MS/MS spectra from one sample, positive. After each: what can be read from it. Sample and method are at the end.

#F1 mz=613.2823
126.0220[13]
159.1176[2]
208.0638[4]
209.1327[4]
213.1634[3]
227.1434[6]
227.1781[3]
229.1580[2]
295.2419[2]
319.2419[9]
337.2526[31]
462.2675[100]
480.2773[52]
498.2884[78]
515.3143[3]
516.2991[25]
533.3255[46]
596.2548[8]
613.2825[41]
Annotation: Composition C26H49N2O10S2+; not identified further.

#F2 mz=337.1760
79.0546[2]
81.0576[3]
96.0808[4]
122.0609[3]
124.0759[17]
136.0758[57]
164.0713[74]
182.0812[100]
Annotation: Small ions: 136.0758 C8H10NO+, 124.0759 C7H10NO+. Possible markers: 136.0758 (tyrosine immonium). Formula: undetermined. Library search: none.

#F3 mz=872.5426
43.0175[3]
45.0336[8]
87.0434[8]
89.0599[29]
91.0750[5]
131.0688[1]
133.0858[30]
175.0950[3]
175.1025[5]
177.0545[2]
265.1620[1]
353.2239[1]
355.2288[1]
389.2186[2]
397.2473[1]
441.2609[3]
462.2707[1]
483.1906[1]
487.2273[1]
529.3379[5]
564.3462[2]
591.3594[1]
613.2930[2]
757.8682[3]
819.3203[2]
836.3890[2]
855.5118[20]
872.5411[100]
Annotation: [M+NH4]+ of C38H78O20, probably OCCOCCOCCOCCOCCOCCOCCOCCOCCOCCOCCOCCOCCOCCOCCOCCOCCOCCOCCO. Confidence 0.73.
Annotated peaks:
43.0175 C2H3O+
45.0336 C2H5O+
87.0434 C4H7O2+
89.0599 C4H9O2+ (*CCOCCO)
91.0750 C4H11O2+ (*CCOCCO)
133.0858 C6H13O3+ (*CCOCCOCCO)
177.0545 C10H9O3+
462.2707 C22H40NO9+
483.1906 C16H35O16+
591.3594 C26H55O14+ (*OCCOCCOCCOCCOCCOCCOCCOCCOCCOCCOCCOCCOCCO)
613.2930 C23H49O18+
872.5411 precursor
Candidates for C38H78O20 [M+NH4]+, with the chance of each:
OCCOCCOCCOCCOCCOCCOCCOCCOCCOCCOCCOCCOCCOCCOCCOCCOCCOCCOCCO, p=0.73
not listed, p=0.27
